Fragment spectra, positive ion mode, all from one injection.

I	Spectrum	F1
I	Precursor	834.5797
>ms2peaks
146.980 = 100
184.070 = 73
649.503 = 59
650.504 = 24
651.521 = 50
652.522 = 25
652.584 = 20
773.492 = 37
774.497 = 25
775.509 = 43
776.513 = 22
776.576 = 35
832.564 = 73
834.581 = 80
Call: Losses from the precursor: C3H9N to 775.509. Observed at 9.4 min.

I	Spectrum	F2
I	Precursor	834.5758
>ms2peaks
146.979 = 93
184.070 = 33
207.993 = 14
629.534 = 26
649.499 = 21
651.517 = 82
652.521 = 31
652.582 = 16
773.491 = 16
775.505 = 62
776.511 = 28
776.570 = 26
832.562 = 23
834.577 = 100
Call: Losses from the precursor: C3H9N to 775.505. Observed at 10.0 min.

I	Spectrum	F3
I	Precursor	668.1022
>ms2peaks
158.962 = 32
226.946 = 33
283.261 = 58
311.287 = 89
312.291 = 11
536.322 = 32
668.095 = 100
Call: Reads as inorganic or metal-containing ion. A better scan would help confirm this. (p = 0.78). Observed at 10.2 min.

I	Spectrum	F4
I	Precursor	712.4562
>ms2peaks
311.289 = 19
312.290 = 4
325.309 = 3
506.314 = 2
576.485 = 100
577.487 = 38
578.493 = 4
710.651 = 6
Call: Ranked ion formulas (unconfirmed): C38H67NO9P+ (score 0.18, explains 92%). Observed at 10.5 min.

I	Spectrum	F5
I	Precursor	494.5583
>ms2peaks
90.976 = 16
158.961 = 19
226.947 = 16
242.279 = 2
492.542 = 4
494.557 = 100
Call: Reads as inorganic or metal-containing ion. A better scan would help confirm this. (p = 0.78). Observed at 10.7 min.

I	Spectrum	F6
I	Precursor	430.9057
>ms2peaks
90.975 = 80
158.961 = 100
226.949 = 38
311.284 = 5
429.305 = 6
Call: Reads as inorganic or metal-containing ion. (p = 0.80). Observed at 10.7 min.

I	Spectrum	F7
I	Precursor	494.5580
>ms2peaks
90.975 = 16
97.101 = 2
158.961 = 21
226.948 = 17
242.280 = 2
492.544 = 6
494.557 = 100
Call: Reads as inorganic or metal-containing ion. (p = 0.80). Observed at 10.7 min.

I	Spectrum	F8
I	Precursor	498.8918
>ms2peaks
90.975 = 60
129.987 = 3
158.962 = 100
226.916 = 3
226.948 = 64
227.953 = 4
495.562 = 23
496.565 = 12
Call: Reads as inorganic or metal-containing ion. (p = 0.80). Observed at 10.8 min.

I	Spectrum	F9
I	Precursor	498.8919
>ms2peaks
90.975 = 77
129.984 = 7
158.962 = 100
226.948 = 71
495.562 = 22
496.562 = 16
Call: Reads as inorganic or metal-containing ion. (p = 0.80). Observed at 10.8 min.

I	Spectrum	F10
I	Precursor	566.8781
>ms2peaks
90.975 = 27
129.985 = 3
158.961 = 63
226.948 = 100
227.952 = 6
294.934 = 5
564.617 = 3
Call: Reads as inorganic or metal-containing ion. (p = 0.80). Observed at 10.8 min.

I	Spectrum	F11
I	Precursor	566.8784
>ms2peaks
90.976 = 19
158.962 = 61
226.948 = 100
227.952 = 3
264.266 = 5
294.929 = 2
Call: Reads as inorganic or metal-containing ion. (p = 0.80). Observed at 10.8 min.

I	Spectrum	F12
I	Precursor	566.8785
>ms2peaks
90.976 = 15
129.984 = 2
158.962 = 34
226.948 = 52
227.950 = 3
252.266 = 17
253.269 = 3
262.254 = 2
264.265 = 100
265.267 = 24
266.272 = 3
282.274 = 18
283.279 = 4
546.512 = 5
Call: Reads as inorganic or metal-containing ion. A better scan would help confirm this. (p = 0.76). Observed at 10.9 min.

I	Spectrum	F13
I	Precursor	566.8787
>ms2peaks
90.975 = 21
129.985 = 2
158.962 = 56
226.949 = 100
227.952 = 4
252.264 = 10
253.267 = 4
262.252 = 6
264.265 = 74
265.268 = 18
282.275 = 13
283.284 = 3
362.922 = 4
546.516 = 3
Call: Reads as inorganic or metal-containing ion. (p = 0.80). Observed at 11.0 min.

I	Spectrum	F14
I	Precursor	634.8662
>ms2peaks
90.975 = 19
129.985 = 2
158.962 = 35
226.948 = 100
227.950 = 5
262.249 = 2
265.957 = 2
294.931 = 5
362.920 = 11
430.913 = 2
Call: Reads as inorganic or metal-containing ion. (p = 0.80). Observed at 11.0 min.

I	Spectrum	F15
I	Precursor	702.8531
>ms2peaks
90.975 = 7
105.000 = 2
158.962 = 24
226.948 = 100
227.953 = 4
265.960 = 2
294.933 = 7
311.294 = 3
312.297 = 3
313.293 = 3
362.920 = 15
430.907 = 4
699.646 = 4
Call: Probably not a sample metabolite as such: salt cluster ion, C7H14O21P2Na9+. (p = 0.82). Observed at 11.0 min.

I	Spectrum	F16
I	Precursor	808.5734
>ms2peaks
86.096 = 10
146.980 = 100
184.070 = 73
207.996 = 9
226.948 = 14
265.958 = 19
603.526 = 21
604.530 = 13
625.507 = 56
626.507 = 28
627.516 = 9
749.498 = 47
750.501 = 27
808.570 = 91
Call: Losses from the precursor: C3H9N to 749.498. By mass alone: 86.096 C5H12N+. Observed at 11.1 min.

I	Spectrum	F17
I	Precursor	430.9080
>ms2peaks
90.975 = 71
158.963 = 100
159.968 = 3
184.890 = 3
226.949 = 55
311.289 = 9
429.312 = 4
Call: Reads as inorganic or metal-containing ion. (p = 0.80). Observed at 11.2 min.

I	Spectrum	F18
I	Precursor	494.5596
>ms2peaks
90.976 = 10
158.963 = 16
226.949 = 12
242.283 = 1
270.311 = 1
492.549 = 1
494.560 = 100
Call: Reads as inorganic or metal-containing ion. A better scan would help confirm this. (p = 0.78). Observed at 11.3 min.

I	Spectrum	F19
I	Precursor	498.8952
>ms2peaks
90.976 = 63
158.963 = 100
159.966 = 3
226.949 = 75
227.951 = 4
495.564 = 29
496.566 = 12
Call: Reads as inorganic or metal-containing ion. (p = 0.80). Observed at 11.3 min.

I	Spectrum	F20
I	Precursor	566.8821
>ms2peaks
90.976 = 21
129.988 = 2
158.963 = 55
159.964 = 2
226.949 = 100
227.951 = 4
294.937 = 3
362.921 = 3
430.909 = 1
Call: Reads as inorganic or metal-containing ion. (p = 0.80). Observed at 11.3 min.

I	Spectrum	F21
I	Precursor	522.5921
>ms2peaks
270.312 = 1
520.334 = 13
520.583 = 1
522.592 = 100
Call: Reads as inorganic or metal-containing ion. A better scan would help confirm this. (p = 0.58). Observed at 11.5 min.

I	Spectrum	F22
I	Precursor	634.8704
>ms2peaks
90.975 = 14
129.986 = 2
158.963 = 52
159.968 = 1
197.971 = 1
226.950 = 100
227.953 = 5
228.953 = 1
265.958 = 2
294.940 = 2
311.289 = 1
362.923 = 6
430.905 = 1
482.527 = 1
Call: Reads as inorganic or metal-containing ion. (p = 0.80). Observed at 11.5 min.

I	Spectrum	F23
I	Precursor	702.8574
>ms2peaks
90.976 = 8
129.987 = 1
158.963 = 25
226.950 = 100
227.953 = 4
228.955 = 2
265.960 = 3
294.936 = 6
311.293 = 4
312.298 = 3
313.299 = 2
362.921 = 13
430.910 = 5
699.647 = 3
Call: Probably not a sample metabolite as such: salt cluster ion, C7H14O21P2Na9+. (p = 0.82). Observed at 11.6 min.

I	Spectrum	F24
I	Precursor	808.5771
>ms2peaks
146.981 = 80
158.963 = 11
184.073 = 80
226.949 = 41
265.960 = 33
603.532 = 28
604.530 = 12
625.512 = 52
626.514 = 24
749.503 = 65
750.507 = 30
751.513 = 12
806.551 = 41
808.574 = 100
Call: Losses from the precursor: C3H9N to 749.503. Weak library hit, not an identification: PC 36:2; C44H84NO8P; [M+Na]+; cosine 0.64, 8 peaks. Observed at 11.6 min.

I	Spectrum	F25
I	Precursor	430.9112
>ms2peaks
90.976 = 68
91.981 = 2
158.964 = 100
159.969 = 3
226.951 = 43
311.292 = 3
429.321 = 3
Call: Reads as inorganic or metal-containing ion. (p = 0.80). Observed at 11.7 min.

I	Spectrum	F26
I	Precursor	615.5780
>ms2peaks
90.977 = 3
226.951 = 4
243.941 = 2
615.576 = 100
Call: Reads as inorganic or metal-containing ion. A better scan would help confirm this. (p = 0.78). Observed at 11.8 min.

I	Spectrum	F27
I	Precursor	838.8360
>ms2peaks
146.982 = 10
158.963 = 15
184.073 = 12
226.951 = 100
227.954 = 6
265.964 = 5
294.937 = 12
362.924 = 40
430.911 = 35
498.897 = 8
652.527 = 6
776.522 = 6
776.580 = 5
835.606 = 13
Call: Probably not a sample metabolite as such: salt cluster ion, C9H8O17F12P2Na7+. (p = 0.76). Observed at 11.8 min.

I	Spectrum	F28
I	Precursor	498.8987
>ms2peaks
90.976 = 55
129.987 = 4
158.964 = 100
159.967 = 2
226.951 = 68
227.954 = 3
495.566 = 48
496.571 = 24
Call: Probably not a sample metabolite as such: salt cluster ion, C7H3O10F6Na6+. (p = 0.96). Observed at 11.8 min.

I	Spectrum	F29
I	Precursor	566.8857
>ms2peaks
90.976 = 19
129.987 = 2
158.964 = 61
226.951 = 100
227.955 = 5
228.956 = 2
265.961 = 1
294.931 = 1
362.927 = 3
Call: Reads as inorganic or metal-containing ion. (p = 0.80). Observed at 11.8 min.

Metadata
Organism: Mus musculus
Instrument: impact
Preparation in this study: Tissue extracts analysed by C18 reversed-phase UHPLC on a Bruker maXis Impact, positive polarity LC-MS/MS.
Sample: treatment: GBS colonization; material: cervix; method: C18 RP-UHPLC positive maXis Impact
